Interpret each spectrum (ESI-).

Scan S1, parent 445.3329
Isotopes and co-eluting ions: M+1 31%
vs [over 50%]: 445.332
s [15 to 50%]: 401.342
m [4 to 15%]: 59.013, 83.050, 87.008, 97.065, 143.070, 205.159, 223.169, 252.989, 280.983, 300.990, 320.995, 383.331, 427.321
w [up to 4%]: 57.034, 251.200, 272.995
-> Best ion formula, uncertain: C28H45O4-. It comes off at 11.1 min. CE 35.

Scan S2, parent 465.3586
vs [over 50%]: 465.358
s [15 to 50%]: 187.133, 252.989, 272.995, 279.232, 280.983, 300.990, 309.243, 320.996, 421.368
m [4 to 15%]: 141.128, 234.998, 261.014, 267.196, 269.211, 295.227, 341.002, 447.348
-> C28H49O5-; most likely C28H50O5 as [M-H]-. No structure assigned. The spectrum may be mixed. It comes off at 11.1 min. CE 35.

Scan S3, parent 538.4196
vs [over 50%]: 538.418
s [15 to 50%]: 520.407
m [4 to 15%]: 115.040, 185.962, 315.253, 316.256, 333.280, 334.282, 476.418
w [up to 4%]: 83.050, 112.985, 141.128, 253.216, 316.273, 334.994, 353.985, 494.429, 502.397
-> Ion formula C32H57O6-; adduct and structure open. The selected precursor is its M+1 isotope peak. It comes off at 11.1 min. CE 35.

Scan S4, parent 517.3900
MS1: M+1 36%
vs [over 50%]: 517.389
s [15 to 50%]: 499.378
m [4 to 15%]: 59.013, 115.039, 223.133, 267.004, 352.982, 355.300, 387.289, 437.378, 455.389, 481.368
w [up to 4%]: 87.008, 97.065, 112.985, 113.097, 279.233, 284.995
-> C32H53O5-; most likely C32H54O5 as [M-H]-. No structure assigned. It comes off at 11.1 min. CE 35.

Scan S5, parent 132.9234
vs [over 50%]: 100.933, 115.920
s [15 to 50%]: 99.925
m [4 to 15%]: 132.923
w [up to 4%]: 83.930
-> Reads as inorganic or metal-containing ion. Confidence 0.80. It comes off at 11.1 min. CE 35.

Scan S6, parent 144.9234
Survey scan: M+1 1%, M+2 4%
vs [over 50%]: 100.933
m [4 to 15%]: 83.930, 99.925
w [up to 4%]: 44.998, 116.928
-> Reads as inorganic or metal-containing ion. Confidence 0.80. It comes off at 11.1 min. CE 35.

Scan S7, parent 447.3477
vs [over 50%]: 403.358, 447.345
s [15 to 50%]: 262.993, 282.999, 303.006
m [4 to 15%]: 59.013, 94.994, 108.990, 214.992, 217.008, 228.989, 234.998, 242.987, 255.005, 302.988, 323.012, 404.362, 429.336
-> Ion formula C28H47O4-; adduct and structure open. The spectrum may be mixed. It comes off at 11.1 min. CE 35.

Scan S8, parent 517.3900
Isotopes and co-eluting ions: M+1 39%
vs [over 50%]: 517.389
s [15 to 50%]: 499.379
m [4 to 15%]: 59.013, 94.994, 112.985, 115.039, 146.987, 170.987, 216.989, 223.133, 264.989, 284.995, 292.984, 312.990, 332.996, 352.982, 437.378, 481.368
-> Best ion formula, uncertain: C32H53O5-. It comes off at 11.1 min. CE 35.

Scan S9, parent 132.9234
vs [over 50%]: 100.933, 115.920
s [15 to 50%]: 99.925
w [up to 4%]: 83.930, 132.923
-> Reads as inorganic or metal-containing ion. Confidence 0.80. It comes off at 11.2 min. CE 35.

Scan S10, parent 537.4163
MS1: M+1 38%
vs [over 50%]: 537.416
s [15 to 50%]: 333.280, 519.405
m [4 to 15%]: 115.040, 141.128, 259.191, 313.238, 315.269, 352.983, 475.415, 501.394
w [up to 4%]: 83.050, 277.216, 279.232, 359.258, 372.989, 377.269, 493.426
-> C32H57O6-; most likely C32H58O6 as [M-H]-. No structure assigned. It comes off at 11.2 min. CE 35.

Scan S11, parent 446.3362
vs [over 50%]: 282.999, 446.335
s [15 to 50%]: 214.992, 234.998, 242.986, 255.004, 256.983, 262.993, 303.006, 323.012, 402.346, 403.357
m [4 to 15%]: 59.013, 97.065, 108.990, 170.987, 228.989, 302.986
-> Ion formula C28H45O4-; adduct and structure open. The selected precursor is its M+1 isotope peak. The spectrum may be mixed. It comes off at 11.2 min. CE 35.

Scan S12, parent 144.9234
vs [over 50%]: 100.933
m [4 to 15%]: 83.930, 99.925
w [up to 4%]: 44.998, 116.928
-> Reads as inorganic or metal-containing ion. Confidence 0.80. It comes off at 11.2 min. CE 35.

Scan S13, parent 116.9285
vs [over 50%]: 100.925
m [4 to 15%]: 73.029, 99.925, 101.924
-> Reads as inorganic or metal-containing ion. Confidence 0.80. It comes off at 11.2 min. CE 35.

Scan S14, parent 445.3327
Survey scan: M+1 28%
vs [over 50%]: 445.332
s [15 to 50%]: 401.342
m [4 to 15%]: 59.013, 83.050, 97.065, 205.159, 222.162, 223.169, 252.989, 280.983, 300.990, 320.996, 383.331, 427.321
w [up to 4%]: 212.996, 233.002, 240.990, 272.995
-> C28H45O4-; most likely C28H46O4 as [M-H]-. No structure assigned. It comes off at 11.2 min. CE 35.

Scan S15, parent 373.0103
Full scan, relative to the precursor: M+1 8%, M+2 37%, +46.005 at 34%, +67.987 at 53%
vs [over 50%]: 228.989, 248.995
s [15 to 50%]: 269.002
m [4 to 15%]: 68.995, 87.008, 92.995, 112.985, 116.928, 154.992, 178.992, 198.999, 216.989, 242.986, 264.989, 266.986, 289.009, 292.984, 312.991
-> Ranked ion formulas (unconfirmed): C16H9ClF3O5-, score 0.19. It comes off at 11.2 min. CE 35.

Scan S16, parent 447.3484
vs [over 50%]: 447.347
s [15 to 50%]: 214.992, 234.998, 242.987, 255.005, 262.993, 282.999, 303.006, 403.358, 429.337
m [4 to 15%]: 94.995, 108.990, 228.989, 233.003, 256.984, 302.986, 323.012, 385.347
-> Ion formula C28H47O4-; adduct and structure open. Much of the strong signal is not assigned to this ion. The spectrum may be mixed. It comes off at 11.2 min. CE 35.

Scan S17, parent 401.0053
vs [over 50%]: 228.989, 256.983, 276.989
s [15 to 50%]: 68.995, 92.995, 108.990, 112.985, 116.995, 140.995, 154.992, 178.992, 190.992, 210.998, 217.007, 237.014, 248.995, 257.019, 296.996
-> Unknown. The spectrum may be mixed. It comes off at 11.2 min. CE 35.

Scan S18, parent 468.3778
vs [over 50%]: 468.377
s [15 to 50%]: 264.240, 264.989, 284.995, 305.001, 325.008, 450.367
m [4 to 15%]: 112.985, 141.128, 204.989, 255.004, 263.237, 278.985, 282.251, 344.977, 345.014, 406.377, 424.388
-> Ion formula C28H51O5-; adduct and structure open. The selected precursor is its M+1 isotope peak. The spectrum may be mixed. It comes off at 11.2 min. CE 35.

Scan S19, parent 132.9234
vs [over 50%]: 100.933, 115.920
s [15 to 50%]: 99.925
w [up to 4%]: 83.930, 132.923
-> Reads as inorganic or metal-containing ion. Confidence 0.80. It comes off at 11.2 min. CE 35.

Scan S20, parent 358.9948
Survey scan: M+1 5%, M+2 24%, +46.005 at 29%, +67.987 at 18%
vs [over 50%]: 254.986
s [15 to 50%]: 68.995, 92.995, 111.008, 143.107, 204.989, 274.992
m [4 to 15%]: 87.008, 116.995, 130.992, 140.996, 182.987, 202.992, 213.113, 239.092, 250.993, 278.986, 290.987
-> Reads as metal adduct ion. This scan alone may not settle the call. Confidence 0.76. It comes off at 11.2 min. CE 35.

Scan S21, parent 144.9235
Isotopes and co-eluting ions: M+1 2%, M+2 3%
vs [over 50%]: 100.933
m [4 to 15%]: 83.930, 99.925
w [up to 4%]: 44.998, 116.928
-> Reads as inorganic or metal-containing ion. Confidence 0.80. It comes off at 11.2 min. CE 35.

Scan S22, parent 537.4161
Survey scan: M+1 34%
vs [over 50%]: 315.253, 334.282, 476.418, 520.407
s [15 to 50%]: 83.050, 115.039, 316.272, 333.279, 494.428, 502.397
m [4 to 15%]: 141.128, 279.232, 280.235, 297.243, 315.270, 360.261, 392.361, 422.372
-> Ion formula C32H57O6-; adduct and structure open. This scan alone may not settle the call. Much of the strong signal is not assigned to this ion. It comes off at 11.2 min. CE 35.

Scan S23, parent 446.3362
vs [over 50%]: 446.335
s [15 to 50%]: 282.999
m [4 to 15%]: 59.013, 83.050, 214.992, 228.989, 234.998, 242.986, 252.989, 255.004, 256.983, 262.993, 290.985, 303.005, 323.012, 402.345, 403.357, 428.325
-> Ion formula C28H45O4-; adduct and structure open. The selected precursor is its M+1 isotope peak. It comes off at 11.2 min. CE 35.

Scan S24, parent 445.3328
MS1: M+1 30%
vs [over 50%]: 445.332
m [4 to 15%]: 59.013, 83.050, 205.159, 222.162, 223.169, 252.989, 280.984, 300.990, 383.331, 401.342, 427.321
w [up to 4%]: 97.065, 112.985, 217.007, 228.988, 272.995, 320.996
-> C28H45O4-; most likely C28H46O4 as [M-H]-. No structure assigned. It comes off at 11.2 min. CE 35.

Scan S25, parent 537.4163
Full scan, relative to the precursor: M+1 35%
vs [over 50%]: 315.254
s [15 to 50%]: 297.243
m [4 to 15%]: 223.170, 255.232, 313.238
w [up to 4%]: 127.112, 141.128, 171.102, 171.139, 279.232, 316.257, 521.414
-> Best ion formula, uncertain: C32H57O6-. It comes off at 11.2 min. CE 35.

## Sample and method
Organism or sample type: Homo sapiens
Instrument: Thermo Orbitrap Fusion Lumos Tribrid
Study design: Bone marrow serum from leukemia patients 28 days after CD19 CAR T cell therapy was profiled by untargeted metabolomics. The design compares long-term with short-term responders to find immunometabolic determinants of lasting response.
Time: day 28 after CAR T infusion
Treatment: CD19 CAR T cell therapy
Material: bone marrow serum
Clinical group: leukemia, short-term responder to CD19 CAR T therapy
Method: reversed-phase negative
Study: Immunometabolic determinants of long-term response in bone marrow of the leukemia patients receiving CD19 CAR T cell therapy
